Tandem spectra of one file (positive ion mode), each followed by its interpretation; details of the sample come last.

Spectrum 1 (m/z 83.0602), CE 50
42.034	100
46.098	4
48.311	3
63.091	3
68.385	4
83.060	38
Composition C4H7N2+; not identified further. A better scan would help confirm this. Confidence 0.98. Retention time: 11.7 min.
Peak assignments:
83.060 precursor
42.034 C2H4N+ (C2H3N lost)

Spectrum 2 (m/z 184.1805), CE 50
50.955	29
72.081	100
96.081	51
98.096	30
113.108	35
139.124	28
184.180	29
Likely formula C10H21N3 ([M+H]+, ion C10H22N3+). Confidence 0.89. Retention time: 11.7 min.
Possible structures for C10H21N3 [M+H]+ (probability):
N'-(3,4,5,6-tetrahydro-2H-azepin-7-yl)butane-1,4-diamine, NCCCCNC1=NCCCCC1 0.18
not listed 0.82
Peak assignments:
184.180 precursor
139.124 C8H15N2+ (C2H7N lost)
113.108 C6H13N2+ (C4H9N lost)
98.096 C6H12N+ (C4H10N2 lost)
96.081 C6H10N+ (C4H12N2 lost)
72.081 C4H10N+ (C6H12N2 lost)

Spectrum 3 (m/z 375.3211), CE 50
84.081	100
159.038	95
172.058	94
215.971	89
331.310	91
Ion formula probably C20H43N2O4+. A better scan would help confirm this. Retention time: 11.7 min.

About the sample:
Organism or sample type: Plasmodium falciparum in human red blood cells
Acquired on: Thermo Orbitrap Exploris 240
This injection: material: red blood cells; time: 12 h; strain: PfD7-GFP; health: infected; dose: 41 µM; chromatography: HILIC; Atlantis Premier BEH Z-HILIC (100 x 2.1mm, 1.7um)
Study: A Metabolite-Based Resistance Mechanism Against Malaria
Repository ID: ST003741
